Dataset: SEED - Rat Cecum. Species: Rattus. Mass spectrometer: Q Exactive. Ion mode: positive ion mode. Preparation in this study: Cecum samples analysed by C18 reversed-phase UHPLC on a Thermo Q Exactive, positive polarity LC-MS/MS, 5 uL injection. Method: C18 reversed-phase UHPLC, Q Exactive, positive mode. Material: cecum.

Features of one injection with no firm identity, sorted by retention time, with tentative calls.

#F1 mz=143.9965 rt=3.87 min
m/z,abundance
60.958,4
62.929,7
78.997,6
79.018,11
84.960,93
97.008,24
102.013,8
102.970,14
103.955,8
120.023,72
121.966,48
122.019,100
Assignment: Likely inorganic or metal-containing ion. This scan alone may not settle the call.

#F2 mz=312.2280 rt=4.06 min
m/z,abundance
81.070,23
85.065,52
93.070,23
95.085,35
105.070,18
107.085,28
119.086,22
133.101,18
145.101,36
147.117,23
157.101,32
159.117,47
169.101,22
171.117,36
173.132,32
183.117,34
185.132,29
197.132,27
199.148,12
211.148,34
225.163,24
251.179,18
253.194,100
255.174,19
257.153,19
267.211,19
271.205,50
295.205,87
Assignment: Small ions: 173.132 C13H17+, 159.117 C12H15+, 147.117 C11H15+, 145.101 C11H13+, 133.101 C10H13+, 119.086 C9H11+, 107.085 C8H11+, 105.070 C8H9+, 95.085 C7H11+, 93.070 C7H9+, 85.065 C5H9O+, 81.070 C6H9+.

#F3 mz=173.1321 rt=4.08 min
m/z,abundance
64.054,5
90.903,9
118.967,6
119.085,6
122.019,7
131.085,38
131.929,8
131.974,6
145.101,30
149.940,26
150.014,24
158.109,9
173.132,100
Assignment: Ion formula C13H17+; adduct and structure open.

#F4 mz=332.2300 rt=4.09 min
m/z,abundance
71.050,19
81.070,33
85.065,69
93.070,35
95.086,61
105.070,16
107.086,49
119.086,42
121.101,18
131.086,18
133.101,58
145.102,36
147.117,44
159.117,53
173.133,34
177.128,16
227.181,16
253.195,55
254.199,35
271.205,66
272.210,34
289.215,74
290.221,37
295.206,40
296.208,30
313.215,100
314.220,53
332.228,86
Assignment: Ion formula C21H31O3+; adduct and structure open. The selected precursor is its M+1 isotope peak.

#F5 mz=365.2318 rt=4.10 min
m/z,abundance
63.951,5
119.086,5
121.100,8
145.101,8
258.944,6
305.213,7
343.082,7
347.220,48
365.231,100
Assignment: Best ion formula, uncertain: C21H33O5+.
Annotated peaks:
119.086: C9H11+
121.100: C9H13+
145.101: C11H13+
347.220: C21H31O4+ (loss of H2O)
365.231: C21H33O5+ (precursor)
Ranked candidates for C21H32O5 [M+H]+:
COCCC1OC(=O)CC2C=CC3CC(O)CCC3OC2C(C)=CC1C, p=9%
CC12CCC(O)CC1CC(=O)OC1C2CCC2(C)C1CCC21OCCO1, p=4%
CCC(C)C(=O)C1=C(O)C(O)(C(=O)CCC(C)C)C(CC=C(C)C)C1=O, p=3%
not listed, p=84%

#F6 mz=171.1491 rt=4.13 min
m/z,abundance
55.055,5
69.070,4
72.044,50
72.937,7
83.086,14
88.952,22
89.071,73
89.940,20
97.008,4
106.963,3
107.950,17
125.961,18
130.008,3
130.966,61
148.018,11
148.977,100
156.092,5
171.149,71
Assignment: Best ion formula, uncertain: C9H19N2O+. Much of the strong signal is not assigned to this ion.

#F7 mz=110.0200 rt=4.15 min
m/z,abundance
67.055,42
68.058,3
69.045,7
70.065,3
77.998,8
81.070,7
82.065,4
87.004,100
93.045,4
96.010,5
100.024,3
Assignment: Likely magnesium adduct ion: MgC2H4N3O+. This scan alone may not settle the call.

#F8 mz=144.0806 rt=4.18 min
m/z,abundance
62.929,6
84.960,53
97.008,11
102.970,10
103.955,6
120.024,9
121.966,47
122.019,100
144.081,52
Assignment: Likely inorganic or metal-containing ion. This scan alone may not settle the call.

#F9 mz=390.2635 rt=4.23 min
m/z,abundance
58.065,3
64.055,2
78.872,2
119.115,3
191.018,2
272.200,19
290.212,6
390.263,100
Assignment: Best ion formula, uncertain: C23H36NO4+.
Annotated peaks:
58.065: C3H8N+
272.200: C18H26NO+ (loss of C5H10O3)
290.212: C18H28NO2+ (loss of C5H8O2)
390.263: C23H36NO4+ (precursor)
Ranked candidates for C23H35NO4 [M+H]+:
CCCCCCC1CC(C(=O)OCC)(C(=O)OCC)Cc2ncc(CC)cc21, p=7%
CC(C)(C)CCC1CC(C(CNC(=O)OC(C)(C)C)c2ccccc2)OC1=O, p=4%
CC(C)(C)OC(=O)N1CC2C3CC(=O)CC3(C)CCC2C2(C)CCC(O)C=C12, p=4%
not listed, p=85%

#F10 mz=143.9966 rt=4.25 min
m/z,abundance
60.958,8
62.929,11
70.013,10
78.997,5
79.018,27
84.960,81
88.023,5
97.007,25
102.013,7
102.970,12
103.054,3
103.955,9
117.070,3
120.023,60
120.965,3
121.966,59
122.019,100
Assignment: Likely inorganic or metal-containing ion. This scan alone may not settle the call.

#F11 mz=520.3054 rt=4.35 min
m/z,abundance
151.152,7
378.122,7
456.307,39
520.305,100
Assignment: Best ion formula, uncertain: C27H47NNaO5S+.
Annotated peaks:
456.307: C26H43NNaO4+ (loss of CH4OS)
520.305: C27H47NNaO5S+ (precursor)

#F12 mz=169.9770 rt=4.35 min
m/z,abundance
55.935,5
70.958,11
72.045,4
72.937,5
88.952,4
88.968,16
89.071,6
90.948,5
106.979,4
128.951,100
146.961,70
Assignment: Likely inorganic or metal-containing ion.

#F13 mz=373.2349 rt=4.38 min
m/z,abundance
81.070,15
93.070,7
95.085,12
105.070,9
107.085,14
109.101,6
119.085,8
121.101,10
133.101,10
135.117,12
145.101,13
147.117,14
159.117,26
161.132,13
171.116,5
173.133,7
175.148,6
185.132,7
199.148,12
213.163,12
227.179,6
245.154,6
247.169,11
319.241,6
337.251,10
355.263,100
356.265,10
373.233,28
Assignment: Best ion formula, uncertain: C21H34NaO4+.
Annotated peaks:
81.070: C6H9+
93.070: C7H9+
95.085: C7H11+
105.070: C8H9+
107.085: C8H11+
109.101: C8H13+
119.085: C9H11+
121.101: C9H13+
133.101: C10H13+
135.117: C10H15+
145.101: C11H13+
147.117: C11H15+
159.117: C12H15+
161.132: C12H17+
171.116: C13H15+
173.133: C13H17+
175.148: C13H19+ (loss of C8H15NaO4)
185.132: C14H17+ (loss of C7H17NaO4)
199.148: C15H19+ (loss of C6H15NaO4)
213.163: C16H21+ (loss of C5H13NaO4)
227.179: C17H23+ (loss of C4H11NaO4)
245.154: C16H21O2+ (loss of C5H13NaO2)
247.169: C16H23O2+ (loss of C5H11NaO2)
373.233: C21H34NaO4+ (precursor)
Ranked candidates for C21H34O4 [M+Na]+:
Tetrahydrocorticosterone, CC12CC(O)C3C(CCC4CC(O)CCC43C)C1CCC2C(=O)CO, p=38%
not listed, p=62%

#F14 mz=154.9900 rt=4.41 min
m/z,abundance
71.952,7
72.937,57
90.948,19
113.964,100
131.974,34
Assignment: Likely inorganic or metal-containing ion.

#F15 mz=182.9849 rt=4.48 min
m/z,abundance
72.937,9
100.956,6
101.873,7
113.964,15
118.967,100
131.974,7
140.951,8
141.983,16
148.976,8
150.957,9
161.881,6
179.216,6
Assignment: Likely inorganic or metal-containing ion.

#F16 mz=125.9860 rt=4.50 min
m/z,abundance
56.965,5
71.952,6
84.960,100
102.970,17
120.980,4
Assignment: Likely calcium adduct ion: CaC3H4NO2+.

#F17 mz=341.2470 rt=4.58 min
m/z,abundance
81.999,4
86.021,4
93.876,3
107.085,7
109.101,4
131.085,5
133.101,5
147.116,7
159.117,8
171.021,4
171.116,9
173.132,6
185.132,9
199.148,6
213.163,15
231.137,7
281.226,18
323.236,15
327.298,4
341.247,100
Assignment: [M+H-2H2O]+ of C23H36O4; a weak lead is Nor-3k, 7a-COOH, CC(CC(=O)O)C1CCC2C3C(O)CC4CC(=O)CCC4(C)C3CCC12C or something close to it. Likely class: Steroids and steroid derivatives.
Annotated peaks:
107.085: C8H11+
109.101: C8H13+
131.085: C10H11+
133.101: C10H13+
147.116: C11H15+ (loss of C12H18O2)
159.117: C12H15+ (loss of C11H18O2)
171.116: C13H15+ (loss of C10H18O2)
173.132: C13H17+ (loss of C10H16O2)
185.132: C14H17+ (loss of C9H16O2)
199.148: C15H19+ (loss of C8H14O2)
213.163: C16H21+ (loss of C7H12O2)
231.137: C15H19O2+ (loss of C8H14)
281.226: C21H29+ (loss of C2H4O2)
323.236: C23H31O+ (loss of H2O)
341.247: C23H33O2+ (precursor)
Ranked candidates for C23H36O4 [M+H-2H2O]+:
Nor-3k, 7a-COOH, CC(CC(=O)O)C1CCC2C3C(O)CC4CC(=O)CCC4(C)C3CCC12C, p=40%
CC(CC(=O)O)C1CCC2C3CCC4CC(=O)CCC4(C)C3CC(O)C12C (in silico), p=6%
CC12CCC(O)CC1CCC1C2CC(=O)C2(C)C(CCCC(=O)O)CCC12, p=4%
not listed, p=50%

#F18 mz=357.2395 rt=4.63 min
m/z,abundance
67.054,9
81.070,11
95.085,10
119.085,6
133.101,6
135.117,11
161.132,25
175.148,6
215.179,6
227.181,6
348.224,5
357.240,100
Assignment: Best ion formula, uncertain: C21H34NaO3+. This scan alone may not settle the call.
Annotated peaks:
67.054: C5H7+
81.070: C6H9+
95.085: C7H11+
119.085: C9H11+
133.101: C10H13+
135.117: C10H15+
161.132: C12H17+ (loss of C9H17NaO3)
175.148: C13H19+ (loss of C8H15NaO3)
215.179: C16H23+ (loss of C5H11NaO3)
357.240: C21H34NaO3+ (precursor)
Ranked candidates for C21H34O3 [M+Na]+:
CC(=O)C1(O)CCC2C3CCC4CC(O)CCC4(C)C3CCC21C, p=14%
not listed, p=86%

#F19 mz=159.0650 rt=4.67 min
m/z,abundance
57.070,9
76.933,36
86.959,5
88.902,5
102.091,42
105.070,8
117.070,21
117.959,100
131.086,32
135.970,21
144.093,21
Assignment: Likely inorganic or metal-containing ion. This scan alone may not settle the call.
